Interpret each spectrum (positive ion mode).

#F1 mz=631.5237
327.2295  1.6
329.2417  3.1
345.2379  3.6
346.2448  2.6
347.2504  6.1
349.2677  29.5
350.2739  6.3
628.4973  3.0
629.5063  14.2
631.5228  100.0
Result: Likely inorganic or metal-containing ion. This scan alone may not settle the call. It comes off at 9.9 min.

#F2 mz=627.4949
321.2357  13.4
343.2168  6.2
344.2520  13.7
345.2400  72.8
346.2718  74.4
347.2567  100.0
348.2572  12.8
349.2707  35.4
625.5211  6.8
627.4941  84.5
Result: Ion formula probably C38H68NaO5+. It comes off at 10.1 min.

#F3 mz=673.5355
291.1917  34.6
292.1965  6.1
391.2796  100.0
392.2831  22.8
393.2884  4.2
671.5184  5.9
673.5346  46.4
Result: Ion formula probably C40H74NaO6+. It comes off at 9.8 min.
Fragment ions: 291.1917 C16H28NaO3+; 391.2796 C22H40NaO4+; 673.5346 precursor

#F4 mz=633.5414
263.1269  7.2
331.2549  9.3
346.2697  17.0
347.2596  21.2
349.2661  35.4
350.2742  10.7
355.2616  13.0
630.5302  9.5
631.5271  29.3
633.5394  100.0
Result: Ion formula probably C40H73O5+. This ion alone may not settle the call. It comes off at 10.6 min.

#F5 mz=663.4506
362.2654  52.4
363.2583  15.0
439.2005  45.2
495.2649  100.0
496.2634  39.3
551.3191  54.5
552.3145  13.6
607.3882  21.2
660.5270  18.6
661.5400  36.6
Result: Ion C42H64O4P+, likely [M+H]+ of C42H63O4P; structure open. It comes off at 9.9 min.

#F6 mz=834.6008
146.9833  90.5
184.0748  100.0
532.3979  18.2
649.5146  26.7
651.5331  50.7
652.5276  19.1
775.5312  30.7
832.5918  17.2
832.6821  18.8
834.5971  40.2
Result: Likely the lipid PC 40:6 (C48H84NO8P, [M+H]+). This scan alone may not settle the call. It comes off at 10.1 min.
Fragment ions: 146.9833 C4H4O4P+; 532.3979 C32H54NO5+; 775.5312 C45H76O8P+; 834.5971 precursor

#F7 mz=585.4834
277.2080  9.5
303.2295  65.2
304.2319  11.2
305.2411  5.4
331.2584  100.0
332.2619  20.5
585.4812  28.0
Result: Ion C36H66NaO4+, likely [M+Na]+ of C36H66O4; structure open. Class: Fatty Acyls. It comes off at 10.4 min.
Ranked candidates for C36H66O4 [M+Na]+: 8-[(11Z,14Z)-icosa-11,14-dienoyl]oxyhexadecanoic acid, CCCCCC=CCC=CCCCCCCCCCC(=O)OC(CCCCCCCC)CCCCCCC(=O)O: 7%; 10-[(11Z,14Z)-icosa-11,14-dienoyl]oxyhexadecanoic acid, CCCCCC=CCC=CCCCCCCCCCC(=O)OC(CCCCCC)CCCCCCCCC(=O)O: 5%; [(Z)-octadec-9-enoyl] (Z)-octadec-9-eneperoxoate, CCCCCCCCC=CCCCCCCCC(=O)OOC(=O)CCCCCCCC=CCCCCCCCC: 5%; 9-[(11Z,14Z)-icosa-11,14-dienoyl]oxyhexadecanoic acid, CCCCCC=CCC=CCCCCCCCCCC(=O)OC(CCCCCCC)CCCCCCCC(=O)O: 4%; something else: 79%
Fragment ions: 331.2584 C20H36NaO2+; 585.4812 precursor

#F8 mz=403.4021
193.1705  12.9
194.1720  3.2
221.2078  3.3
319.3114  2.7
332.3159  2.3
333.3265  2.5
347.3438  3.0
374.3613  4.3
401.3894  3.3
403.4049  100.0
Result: Ranked ion formulas (unconfirmed): C27H51N2+, score 0.89. Top candidate: [M+H]+ of C27H50N2. Assuming C27H51N2+: fragments: 347.3438 C23H43N2+, 333.3265 C22H41N2+, 319.3114 C21H39N2+, 193.1705 C12H21N2+. It comes off at 10.2 min.

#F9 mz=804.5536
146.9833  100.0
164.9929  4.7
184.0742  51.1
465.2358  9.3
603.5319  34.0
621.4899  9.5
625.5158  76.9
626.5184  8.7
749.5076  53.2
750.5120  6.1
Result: Ion formula probably C44H80NNaO8P+. Class: Glycerophospholipids. It comes off at 11.2 min.
Fragment ions: 146.9833 C4H4O4P+

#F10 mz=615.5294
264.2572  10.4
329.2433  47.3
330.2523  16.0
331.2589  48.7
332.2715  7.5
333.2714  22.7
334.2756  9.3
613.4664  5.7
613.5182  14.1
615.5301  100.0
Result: Ranked ion formulas (unconfirmed): C35H71N2O6+, score 0.25. It comes off at 11.5 min.

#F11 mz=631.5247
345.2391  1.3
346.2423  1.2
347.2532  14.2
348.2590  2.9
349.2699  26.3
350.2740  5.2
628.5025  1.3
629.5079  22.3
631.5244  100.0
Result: Likely inorganic or metal-containing ion. This scan alone may not settle the call. It comes off at 9.9 min.

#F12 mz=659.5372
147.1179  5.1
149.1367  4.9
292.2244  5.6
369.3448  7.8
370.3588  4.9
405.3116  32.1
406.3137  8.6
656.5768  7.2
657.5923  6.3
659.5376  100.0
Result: Ranked ion formulas (unconfirmed): C37H75N2O5S+, score 0.09. It comes off at 11.4 min.

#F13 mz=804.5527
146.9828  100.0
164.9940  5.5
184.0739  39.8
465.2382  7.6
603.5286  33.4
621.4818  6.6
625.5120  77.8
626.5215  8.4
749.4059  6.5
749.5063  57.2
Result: Ion formula probably C44H80NNaO8P+. Class: Glycerophospholipids. It comes off at 11.3 min.

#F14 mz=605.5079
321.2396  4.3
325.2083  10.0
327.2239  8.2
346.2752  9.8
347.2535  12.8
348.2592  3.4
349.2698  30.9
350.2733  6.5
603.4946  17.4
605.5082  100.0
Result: Ion formula probably C38H69O5+. This ion alone may not settle the call. It comes off at 10.0 min.

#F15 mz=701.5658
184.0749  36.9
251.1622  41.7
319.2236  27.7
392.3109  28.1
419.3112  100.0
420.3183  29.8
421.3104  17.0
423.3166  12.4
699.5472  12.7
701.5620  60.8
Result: Ranked ion formulas (unconfirmed): C39H77N2O8+, score 0.22. It comes off at 10.3 min.

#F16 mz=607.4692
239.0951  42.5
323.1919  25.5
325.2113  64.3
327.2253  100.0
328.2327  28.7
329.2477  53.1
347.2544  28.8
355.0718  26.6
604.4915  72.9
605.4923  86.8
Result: Ion formula probably C38H64NaO4+. This scan alone may not settle the call. Much of the strong signal is not assigned to this ion. It comes off at 9.8 min.

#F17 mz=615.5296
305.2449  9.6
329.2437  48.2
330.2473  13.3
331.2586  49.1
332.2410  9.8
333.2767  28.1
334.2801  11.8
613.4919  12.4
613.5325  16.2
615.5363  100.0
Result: Ranked ion formulas (unconfirmed): C35H71N2O6+, score 0.17. It comes off at 11.6 min.

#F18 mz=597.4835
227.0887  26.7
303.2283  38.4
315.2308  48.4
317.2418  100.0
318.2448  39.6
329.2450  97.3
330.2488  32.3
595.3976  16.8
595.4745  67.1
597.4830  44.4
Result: Ion formula probably C37H66NaO4+. This scan alone may not settle the call. It comes off at 10.2 min.
Ranked candidates for C37H66O4 [M+Na]+: 8-[(Z)-octadec-9-enoyl]oxynonadeca-9,12-dienoic acid, CCCCCCC=CCC=CC(CCCCCCC(=O)O)OC(=O)CCCCCCCC=CCCCCCCCC: 14%; something else: 86%
Fragment ions: 303.2283 C18H32NaO2+; 317.2418 C19H34NaO2+; 597.4830 precursor

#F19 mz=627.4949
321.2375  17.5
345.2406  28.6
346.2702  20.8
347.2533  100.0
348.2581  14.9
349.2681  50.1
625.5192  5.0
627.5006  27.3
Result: Ion formula probably C38H68NaO5+. It comes off at 9.9 min.
Fragment ions: 321.2375 C18H34NaO3+; 347.2533 C20H36NaO3+; 349.2681 C20H38NaO3+; 627.5006 precursor

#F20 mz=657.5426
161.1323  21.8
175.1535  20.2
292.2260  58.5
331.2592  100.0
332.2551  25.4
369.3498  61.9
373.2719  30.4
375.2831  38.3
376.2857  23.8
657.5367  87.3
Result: By mass alone: 161.1323 C12H17+. It comes off at 11.0 min.

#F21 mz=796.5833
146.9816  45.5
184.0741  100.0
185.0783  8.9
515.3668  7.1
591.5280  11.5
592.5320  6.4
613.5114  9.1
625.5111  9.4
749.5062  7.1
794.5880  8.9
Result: Ion formula probably C45H83NO8P+. It comes off at 11.3 min.
Fragment ions: 515.3668 C25H56O8P+; 592.5320 C37H70NO4+; 625.5111 C34H74O7P+

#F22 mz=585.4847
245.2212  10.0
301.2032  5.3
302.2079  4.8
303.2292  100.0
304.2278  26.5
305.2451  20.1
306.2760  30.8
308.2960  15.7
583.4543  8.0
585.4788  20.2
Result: Ion formula probably C38H65O4+. This ion alone may not settle the call. It comes off at 9.9 min.
Fragment ions: 303.2292 C20H31O2+; 305.2451 C20H33O2+

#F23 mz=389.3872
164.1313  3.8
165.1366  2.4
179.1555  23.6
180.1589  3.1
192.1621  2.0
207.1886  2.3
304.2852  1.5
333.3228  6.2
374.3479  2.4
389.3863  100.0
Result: Precursor loses C4H8 to 333.3228. Ranked ion formulas (unconfirmed): C26H49N2+, score 0.32. It comes off at 10.0 min.

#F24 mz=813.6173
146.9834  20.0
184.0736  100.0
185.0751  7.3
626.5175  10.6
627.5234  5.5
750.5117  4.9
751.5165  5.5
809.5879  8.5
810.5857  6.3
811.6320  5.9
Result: Ion formula probably C45H86N2O8P+. It comes off at 11.6 min.
Fragment ions: 146.9834 C4H4O4P+

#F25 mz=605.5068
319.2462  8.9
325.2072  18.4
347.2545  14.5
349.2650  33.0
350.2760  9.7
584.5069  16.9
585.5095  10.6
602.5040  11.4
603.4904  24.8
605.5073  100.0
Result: Ion formula probably C38H69O5+. This ion alone may not settle the call. It comes off at 9.8 min.

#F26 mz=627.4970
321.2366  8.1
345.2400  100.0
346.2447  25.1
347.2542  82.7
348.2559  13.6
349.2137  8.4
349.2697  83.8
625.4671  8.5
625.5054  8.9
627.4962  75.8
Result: Ion formula probably C38H68NaO5+. It comes off at 9.9 min.
Fragment ions: 321.2366 C18H34NaO3+; 627.4962 precursor

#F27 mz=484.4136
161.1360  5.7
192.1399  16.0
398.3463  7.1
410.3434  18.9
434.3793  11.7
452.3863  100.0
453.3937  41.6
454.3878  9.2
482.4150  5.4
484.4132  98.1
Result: Ion formula probably C32H54NO2+. It comes off at 10.3 min.
Fragment ions: 410.3434 C28H44NO+; 434.3793 C31H48N+; 452.3863 C31H50NO+; 484.4132 precursor

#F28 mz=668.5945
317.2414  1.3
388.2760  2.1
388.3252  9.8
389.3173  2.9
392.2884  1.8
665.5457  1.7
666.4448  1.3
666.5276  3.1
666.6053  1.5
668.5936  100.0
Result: Ion formula C42H79NNaO3+; adduct and structure open. This ion alone may not settle the call. It comes off at 10.7 min.

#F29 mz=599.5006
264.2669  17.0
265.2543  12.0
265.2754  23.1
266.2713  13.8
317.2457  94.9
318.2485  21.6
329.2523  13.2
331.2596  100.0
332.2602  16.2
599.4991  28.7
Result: Ion C37H68NaO4+, likely [M+Na]+ of C37H68O4; structure open. This scan alone may not settle the call. It comes off at 10.7 min.
Ranked candidates for C37H68O4 [M+Na]+: 8-[(Z)-octadec-9-enoyl]oxynonadec-9-enoic acid, CCCCCCCCC=CCCCCCCCC(=O)OC(C=CCCCCCCCCC)CCCCCCC(=O)O: 16%; methyl (Z,12R)-12-[(Z)-octadec-9-enoyl]oxyoctadec-9-enoate, CCCCCCCCC=CCCCCCCCC(=O)OC(CC=CCCCCCCCC(=O)OC)CCCCCC: 7%; 9-[(9Z,12Z)-nonadeca-9,12-dienoyl]oxyoctadecanoic acid, CCCCCCC=CCC=CCCCCCCCC(=O)OC(CCCCCCCCC)CCCCCCCC(=O)O: 4%; something else: 73%
Fragment ions: 265.2543 C18H33O+; 599.4991 precursor

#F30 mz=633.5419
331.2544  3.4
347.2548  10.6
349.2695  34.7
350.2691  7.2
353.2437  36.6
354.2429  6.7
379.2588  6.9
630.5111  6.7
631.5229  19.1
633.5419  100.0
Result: Ion formula probably C40H73O5+. This ion alone may not settle the call. It comes off at 10.4 min.

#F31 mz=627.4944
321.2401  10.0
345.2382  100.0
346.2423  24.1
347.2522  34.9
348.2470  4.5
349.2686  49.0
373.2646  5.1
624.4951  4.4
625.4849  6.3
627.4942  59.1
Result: Ion formula probably C38H68NaO5+. It comes off at 9.9 min.
Fragment ions: 345.2382 C20H34NaO3+; 347.2522 C20H36NaO3+; 349.2686 C20H38NaO3+; 627.4942 precursor

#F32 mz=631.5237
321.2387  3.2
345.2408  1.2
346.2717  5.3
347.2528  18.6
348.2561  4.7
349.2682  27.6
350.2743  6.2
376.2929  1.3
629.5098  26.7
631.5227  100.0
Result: Likely inorganic or metal-containing ion. This scan alone may not settle the call. It comes off at 10.0 min.

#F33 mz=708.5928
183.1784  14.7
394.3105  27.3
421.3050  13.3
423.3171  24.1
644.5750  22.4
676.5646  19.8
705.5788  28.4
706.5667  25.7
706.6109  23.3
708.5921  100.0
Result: Precursor loses CH4O to 676.5646, CH2O2 + H2O to 644.5750. It comes off at 11.5 min.

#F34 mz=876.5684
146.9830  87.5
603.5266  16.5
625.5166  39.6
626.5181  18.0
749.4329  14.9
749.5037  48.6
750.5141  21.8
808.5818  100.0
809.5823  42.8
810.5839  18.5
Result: Ion formula probably C47H84NNaO10P+. This ion alone may not settle the call. It comes off at 10.1 min.
Fragment ions: 749.4329 C39H67NaO10P+

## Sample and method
Source given for the study: animalia
MS platform: maXis
Preparation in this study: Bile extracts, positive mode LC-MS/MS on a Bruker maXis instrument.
Method: positive mode LC-MS/MS, maXis
Material: bile
Project: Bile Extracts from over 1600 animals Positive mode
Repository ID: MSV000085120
